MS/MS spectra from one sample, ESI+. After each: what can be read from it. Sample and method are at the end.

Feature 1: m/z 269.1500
269.1516 | 389 <precursor>
223.1442 | 528 <C12H19N2O2+>
207.0508 | 298
205.0975 | 963 <C11H13N2O2+>
182.1288 | 663
178.0862 | 999 <C10H12NO2+>
165.1024 | 881 <C9H13N2O+>
161.1080 | 392 <C10H13N2+>
143.0525 | 468
134.0963 | 813 <C9H12N+>
130.0498 | 381 <C5H8NO3+>
123.0805 | 463 <C8H11O+>
113.0599 | 392 <C6H9O2+>
101.0710 | 356 <C4H9N2O+>
85.0284 | 630 <C4H5O2+>
84.0809 | 694 <C5H10N+>
84.0443 | 338 <C4H6NO+>
61.0401 | 644
Call: C13H21N2O4+; most likely C13H20N2O4 as [M+H]+. No structure assigned. A better scan would help confirm this. Confidence 0.82. tR 115 s.

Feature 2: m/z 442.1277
425.1011 | 204 <C18H21N2O8S+>
349.0855 | 804 <C16H17N2O5S+>
255.0429 | 161 <C10H11N2O4S+>
238.0710 | 277 <C11H12NO5+>
235.0715 | 174 <C11H11N2O4+>
217.0608 | 234 <C11H9N2O3+>
187.0535 | 213
171.0400 | 327 <C6H7N2O4+>
162.0550 | 195 <C9H8NO2+>
160.0427 | 999 <C6H10NO2S+>
136.0758 | 168 <C8H10NO+>
134.0600 | 128 <C8H8NO+>
130.0498 | 433 <C5H8NO3+>
129.0658 | 117 <C5H9N2O2+>
114.0371 | 145 <C5H8NS+>
107.0491 | 122 <C7H7O+>
105.0334 | 162 <C7H5O+>
84.0445 | 175 <C4H6NO+>
Call: Tentative composition C18H24N3O8S+. Confidence 0.57. tR 87 s.
Chance of each structure for C18H23N3O8S [M+H]+: 0.20 gamma-glutamyl-S-[hydroxy(phenyl)acetyl]cysteinylglycine, NC(CCC(=O)NC(CSC(=O)C(O)c1ccccc1)C(=O)NCC(=O)O)C(=O)O; 0.80 not listed

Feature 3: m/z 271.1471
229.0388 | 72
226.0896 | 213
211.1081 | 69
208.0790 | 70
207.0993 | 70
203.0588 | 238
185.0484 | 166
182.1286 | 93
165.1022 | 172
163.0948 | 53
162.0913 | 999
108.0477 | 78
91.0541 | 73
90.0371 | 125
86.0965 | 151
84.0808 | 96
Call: Ranked ion formulas (unconfirmed): C13H23N2O2S+, score 0.40. Mass differences fit C2H7N to 226.0896. Fragments with one fitting formula: 91.0541 C7H7+, 86.0965 C5H12N+, 84.0808 C5H10N+. Often a marker: 86.0965 (leucine or isoleucine immonium); isomers are possible. tR 121 s.

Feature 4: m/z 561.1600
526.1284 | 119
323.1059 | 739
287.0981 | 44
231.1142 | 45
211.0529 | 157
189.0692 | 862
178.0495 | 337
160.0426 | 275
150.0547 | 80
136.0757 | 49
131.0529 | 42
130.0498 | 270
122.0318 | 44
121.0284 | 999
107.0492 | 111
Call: Fragments with one fitting formula: 130.0498 C5H8NO3+, 107.0492 C7H7O+. tR 100 s.

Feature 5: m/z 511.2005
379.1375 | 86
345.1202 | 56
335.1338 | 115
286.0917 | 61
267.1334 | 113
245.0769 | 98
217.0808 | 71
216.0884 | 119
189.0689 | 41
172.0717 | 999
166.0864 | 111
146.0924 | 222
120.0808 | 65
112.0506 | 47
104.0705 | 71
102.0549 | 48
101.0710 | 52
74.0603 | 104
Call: Fragments with one fitting formula: 120.0808 C8H10N+, 104.0705 C4H10NO2+, 101.0710 C4H9N2O+, 74.0603 C3H8NO+. tR 121 s.

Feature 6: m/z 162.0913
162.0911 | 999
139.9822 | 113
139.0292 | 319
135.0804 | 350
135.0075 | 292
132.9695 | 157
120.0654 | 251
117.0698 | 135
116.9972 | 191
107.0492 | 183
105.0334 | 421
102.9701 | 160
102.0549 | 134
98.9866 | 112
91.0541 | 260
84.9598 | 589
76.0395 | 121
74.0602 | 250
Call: Tentative composition C10H12NO+. tR 121 s.

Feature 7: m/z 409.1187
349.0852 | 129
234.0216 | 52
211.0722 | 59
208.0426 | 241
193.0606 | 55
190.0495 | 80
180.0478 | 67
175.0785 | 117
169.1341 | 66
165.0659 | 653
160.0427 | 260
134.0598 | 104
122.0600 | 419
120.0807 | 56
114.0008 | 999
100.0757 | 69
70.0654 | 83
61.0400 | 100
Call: Fragments with one fitting formula: 169.1341 C9H17N2O+, 120.0807 C8H10N+, 70.0654 C4H8N+. tR 105 s.

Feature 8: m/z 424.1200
363.1004 | 369
249.1229 | 62
230.0664 | 66
229.0641 | 999 <C17H9O+>
201.0696 | 59 <C16H9+>
200.0375 | 613
195.1383 | 147 <C12H19O2+>
190.0860 | 78 <C11H12NO2+>
189.0691 | 48 <C15H9+>
177.1270 | 46 <C12H17O+>
174.0583 | 41
114.0663 | 64
114.0373 | 93
107.0491 | 647 <C7H7O+>
85.0284 | 52 <C4H5O2+>
61.0401 | 45
Call: Tentative composition C17H23NNaO10+. Another ion of the same compound would help confirm this. Confidence 0.83. tR 120 s.

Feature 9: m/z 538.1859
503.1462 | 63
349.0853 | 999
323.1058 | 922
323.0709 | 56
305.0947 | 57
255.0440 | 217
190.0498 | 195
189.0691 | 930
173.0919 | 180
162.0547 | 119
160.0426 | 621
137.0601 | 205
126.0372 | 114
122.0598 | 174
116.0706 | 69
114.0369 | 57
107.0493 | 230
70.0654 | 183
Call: Fragments with one fitting formula: 173.0919 C7H13N2O3+, 116.0706 C5H10NO2+, 107.0493 C7H7O+, 70.0654 C4H8N+. Often a marker: 70.0654 (proline immonium); isomers are possible. tR 120 s.

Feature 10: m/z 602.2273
322.0944 | 54
321.0900 | 999
303.0792 | 112
227.0487 | 153
187.0536 | 147
183.0582 | 123 <C8H11N2OS+>
178.0322 | 56 <C9H8NOS+>
169.0427 | 87 <C7H9N2OS+>
159.0586 | 109 <C6H11N2OS+>
143.0640 | 68 <C6H11N2S+>
136.0758 | 62 <C8H10NO+>
133.0284 | 57 <C8H5O2+>
130.0498 | 175 <C5H8NO3+>
126.0374 | 128 <C6H8NS+>
114.0371 | 60 <C5H8NS+>
107.0490 | 54 <C7H7O+>
70.0655 | 55 <C4H8N+>
69.0451 | 53 <C3H5N2+>
Call: Tentative composition C28H36N5O8S+. Confidence 0.61. tR 99 s.

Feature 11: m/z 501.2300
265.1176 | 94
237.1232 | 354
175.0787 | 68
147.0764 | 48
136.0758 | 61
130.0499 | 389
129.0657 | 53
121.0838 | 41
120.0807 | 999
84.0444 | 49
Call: Fragments with one fitting formula: 136.0758 C8H10NO+, 130.0499 C5H8NO3+, 129.0657 C5H9N2O2+, 120.0807 C8H10N+. Often a marker: 120.0807 (phenylalanine immonium); isomers are possible. tR 101 s.

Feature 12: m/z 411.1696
349.0853 | 155
262.1183 | 145 <C13H16N3O3+>
235.1076 | 714 <C12H15N2O3+>
234.1236 | 93 <C12H16N3O2+>
218.0812 | 198 <C12H12NO3+>
217.0608 | 77
207.1127 | 419 <C11H15N2O2+>
190.0498 | 277 <C10H8NO3+>
189.0658 | 99 <C10H9N2O2+>
169.1335 | 64 <C9H17N2O+>
162.0549 | 536 <C9H8NO2+>
160.0427 | 999 <C6H10NO2S+>
134.0599 | 168 <C8H8NO+>
114.0371 | 146 <C5H8NS+>
107.0490 | 90 <C7H7O+>
101.0709 | 748 <C4H9N2O+>
100.0757 | 102 <C5H10NO+>
72.0446 | 173 <C3H6NO+>
Call: Tentative composition C18H27N4O5S+. Another ion of the same compound would help confirm this. Confidence 0.81. tR 121 s.

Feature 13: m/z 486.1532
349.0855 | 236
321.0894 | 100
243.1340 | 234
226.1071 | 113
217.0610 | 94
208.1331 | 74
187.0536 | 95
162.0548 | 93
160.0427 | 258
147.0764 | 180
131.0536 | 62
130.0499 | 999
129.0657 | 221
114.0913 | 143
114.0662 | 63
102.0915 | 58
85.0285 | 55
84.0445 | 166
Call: Ranked ion formulas (unconfirmed): C20H28N3O9S+, score 0.60. The first would be C20H27N3O9S as [M+H]+. Under C20H28N3O9S+: fragments: 349.0855 C16H17N2O5S+, 321.0894 C15H17N2O4S+, 243.1340 C11H19N2O4+, 226.1071 C11H16NO4+, 217.0610 C11H9N2O3+, 208.1331 C12H18NO2+, 162.0548 C9H8NO2+, 160.0427 C6H10NO2S+, 147.0764 C5H11N2O3+, 130.0499 C5H8NO3+, 129.0657 C5H9N2O2+, 114.0913 C6H12NO+, 114.0662 C4H8N3O+, 102.0915 C5H12NO+, 85.0285 C4H5O2+, 84.0445 C4H6NO+. tR 107 s.

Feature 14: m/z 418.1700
225.0759 | 90 <C11H13O5+>
207.1009 | 533 <C12H15O3+>
189.0906 | 307 <C12H13O2+>
183.1013 | 96 <C10H15O3+>
183.0648 | 365 <C9H11O4+>
171.0808 | 146 <C12H11O+>
165.0909 | 152 <C10H13O2+>
165.0553 | 159 <C9H9O3+>
162.1127 | 289 <C7H16NO3+>
145.1013 | 117 <C11H13+>
143.0856 | 658 <C11H11+>
141.0178 | 136 <C6H5O4+>
111.0442 | 92 <C6H7O2+>
93.0702 | 89 <C7H9+>
86.0965 | 314
85.0288 | 107 <C4H5O2+>
70.0655 | 140
61.0400 | 999
Call: Tentative composition C18H28NO10+. Confidence 0.59. tR 115 s.

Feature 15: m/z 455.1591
349.0854 | 182 <C16H17N2O5S+>
332.0568 | 54
289.0813 | 41
279.0973 | 109 <C13H15N2O5+>
278.1558 | 67
233.0920 | 52 <C12H13N2O3+>
190.0494 | 54 <C10H8NO3+>
185.0558 | 196 <C7H9N2O4+>
174.0577 | 48 <C7H12NO2S+>
162.0548 | 90 <C9H8NO2+>
160.0428 | 999 <C6H10NO2S+>
157.0609 | 91 <C6H9N2O3+>
145.0606 | 80 <C5H9N2O3+>
136.0762 | 80 <C8H10NO+>
114.0664 | 43 <C4H8N3O+>
114.0373 | 159 <C5H8NS+>
107.0492 | 68 <C7H7O+>
99.0553 | 62 <C4H7N2O+>
Call: C19H27N4O7S+; most likely C19H26N4O7S as [M+H]+. No structure assigned. Confidence 0.88. tR 119 s.
Chance of each structure for C19H26N4O7S [M+H]+: 0.15 CC(NC(=O)C(NC(=O)C(N)c1ccc(O)cc1)C1NC(C(=O)O)C(C)(C)S1)C(=O)O (in silico); 0.85 not listed

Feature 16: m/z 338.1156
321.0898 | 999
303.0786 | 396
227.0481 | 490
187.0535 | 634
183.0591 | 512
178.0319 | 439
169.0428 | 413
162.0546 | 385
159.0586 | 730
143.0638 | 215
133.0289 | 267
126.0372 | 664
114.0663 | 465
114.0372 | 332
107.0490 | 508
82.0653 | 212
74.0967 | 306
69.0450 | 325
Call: Ranked ion formulas (unconfirmed): C15H20N3O4S+, score 0.65. Under C15H20N3O4S+: main product ions: 321.0898 C15H17N2O4S+, 303.0786 C15H15N2O3S+, 227.0481 C9H11N2O3S+, 187.0535 C7H11N2O2S+, 183.0591 C8H11N2OS+, 178.0319 C9H8NOS+, 169.0428 C7H9N2OS+, 162.0546 C9H8NO2+, 159.0586 C6H11N2OS+, 143.0638 C6H11N2S+, 133.0289 C8H5O2+, 126.0372 C6H8NS+, 114.0663 C4H8N3O+, 114.0372 C5H8NS+, 107.0490 C7H7O+, 82.0653 C5H8N+, 74.0967 C4H12N+, 69.0450 C3H5N2+. Mass differences fit NH3 to 321.0898, H2O + NH3 to 303.0786. tR 104 s.

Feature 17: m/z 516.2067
516.2062 | 53 <precursor>
349.0849 | 88
341.1793 | 65
340.1757 | 999 <C17H26NO6+>
281.1005 | 94 <C14H17O6+>
229.1550 | 96
213.1237 | 72
179.0701 | 442 <C10H11O3+>
160.0431 | 70
137.0596 | 473 <C8H9O2+>
85.0285 | 527 <C4H5O2+>
70.0655 | 79 <C4H8N+>
60.0812 | 116 <C3H10N+>
Call: C23H34NO12+; most likely C23H33NO12 as [M+H]+. No structure assigned. Confidence 0.79. tR 116 s.
Chance of each structure for C23H33NO12 [M+H]+: 0.15 COc1cc(CCC(=O)OC(CC(=O)[O-])C[N+](C)(C)C)ccc1OC1OC(C(=O)O)C(O)C(O)C1O (in silico); 0.85 not listed

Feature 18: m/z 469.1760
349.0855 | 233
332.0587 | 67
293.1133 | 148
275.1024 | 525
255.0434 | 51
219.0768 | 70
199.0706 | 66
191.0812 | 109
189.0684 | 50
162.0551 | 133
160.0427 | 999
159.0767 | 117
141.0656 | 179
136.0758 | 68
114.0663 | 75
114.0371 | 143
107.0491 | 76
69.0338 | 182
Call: Fragments with one fitting formula: 141.0656 C6H9N2O2+, 136.0758 C8H10NO+, 69.0338 C4H5O+. tR 117 s.

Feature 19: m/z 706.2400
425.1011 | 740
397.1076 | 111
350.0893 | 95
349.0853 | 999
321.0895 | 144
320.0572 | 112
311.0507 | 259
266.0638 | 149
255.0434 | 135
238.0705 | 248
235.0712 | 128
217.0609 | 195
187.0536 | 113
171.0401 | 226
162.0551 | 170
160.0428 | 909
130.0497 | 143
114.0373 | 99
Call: Ranked ion formulas (unconfirmed): C34H39F3N3O8S+, score 0.81. The first would be C34H38F3N3O8S as [M+H]+. Under C34H39F3N3O8S+: peaks explained: 160.0428 C6H10NO2S+, 130.0497 C5H8NO3+, 114.0373 C5H8NS+. tR 99 s.

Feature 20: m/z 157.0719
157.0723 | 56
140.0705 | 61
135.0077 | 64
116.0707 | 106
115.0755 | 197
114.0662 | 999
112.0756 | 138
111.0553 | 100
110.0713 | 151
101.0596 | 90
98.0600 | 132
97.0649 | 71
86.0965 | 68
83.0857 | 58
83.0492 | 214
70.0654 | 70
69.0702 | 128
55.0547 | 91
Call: The ion is C5H9N4O2+. tR 107 s.

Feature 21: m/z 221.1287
221.1286 | 574 <precursor>
194.0927 | 55
193.0019 | 69
178.9749 | 69
175.0865 | 206 <C10H11N2O+>
160.9646 | 53
158.0600 | 72 <C10H8NO+>
150.9802 | 52
149.9960 | 130
147.0440 | 999 <C9H7O2+>
132.9695 | 138
131.9854 | 51
130.0650 | 56 <C9H8N+>
123.1168 | 56 <C9H15+>
119.0492 | 72 <C8H7O+>
102.0913 | 96 <C5H12NO+>
89.9637 | 90
58.0656 | 58 <C3H8N+>
Call: C12H17N2O2+; most likely C12H16N2O2 as [M+H]+. No structure assigned. Confidence 0.74. tR 117 s.
Chance of each structure for C12H16N2O2 [M+H]+: 0.32 N-(3-aminopropyl)-3-(4-hydroxyphenyl)prop-2-enimidic acid, NCCCNC(=O)C=Cc1ccc(O)cc1; 0.68 not listed

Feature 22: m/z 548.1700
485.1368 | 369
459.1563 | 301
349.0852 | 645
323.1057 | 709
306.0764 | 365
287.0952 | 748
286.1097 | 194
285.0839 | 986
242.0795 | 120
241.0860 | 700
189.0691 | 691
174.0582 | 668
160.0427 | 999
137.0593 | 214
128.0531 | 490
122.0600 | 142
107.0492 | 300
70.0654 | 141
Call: Fragments with one fitting formula: 107.0492 C7H7O+, 70.0654 C4H8N+. tR 114 s.

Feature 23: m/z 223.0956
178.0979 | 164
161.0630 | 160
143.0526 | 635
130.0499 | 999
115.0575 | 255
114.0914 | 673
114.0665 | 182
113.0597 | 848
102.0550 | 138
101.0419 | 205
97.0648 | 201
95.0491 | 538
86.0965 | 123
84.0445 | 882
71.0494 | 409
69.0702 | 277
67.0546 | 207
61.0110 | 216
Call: Fragments with one fitting formula: 114.0914 C6H12NO+, 113.0597 C6H9O2+, 102.0550 C4H8NO2+, 97.0648 C6H9O+, 86.0965 C5H12N+, 84.0445 C4H6NO+, 71.0494 C4H7O+, 69.0702 C5H9+, 67.0546 C5H7+. Often a marker: 84.0445 (glutamate or glutamine fragment); isomers are possible. tR 113 s.

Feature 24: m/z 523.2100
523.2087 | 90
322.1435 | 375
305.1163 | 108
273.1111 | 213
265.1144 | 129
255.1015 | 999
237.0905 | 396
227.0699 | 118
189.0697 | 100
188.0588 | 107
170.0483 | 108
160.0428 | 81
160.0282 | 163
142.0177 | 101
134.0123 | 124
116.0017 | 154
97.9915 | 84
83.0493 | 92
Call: Fragments with one fitting formula: 83.0493 C5H7O+. tR 107 s.

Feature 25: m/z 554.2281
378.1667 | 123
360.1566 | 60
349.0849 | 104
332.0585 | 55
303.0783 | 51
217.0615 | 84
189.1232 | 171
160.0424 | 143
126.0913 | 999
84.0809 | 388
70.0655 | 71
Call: Ranked ion formulas (unconfirmed): C32H32N3O6+, score 0.10. Fragments with one fitting formula: 84.0809 C5H10N+, 70.0655 C4H8N+. Often a marker: 84.0809 (lysine or pipecolate immonium); isomers are possible. tR 120 s.

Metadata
Species: Homo sapiens
MS platform: Q Exactive
Preparation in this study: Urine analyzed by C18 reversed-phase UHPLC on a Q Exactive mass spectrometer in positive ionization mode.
Clinical group: healthy
Method: C18 RP-UHPLC positive mode, Q Exactive
Material: urine
Data set: SEED Grants - - Urine
Keywords: GNPS, Urine, SEED Grants, Metabolomics
Repository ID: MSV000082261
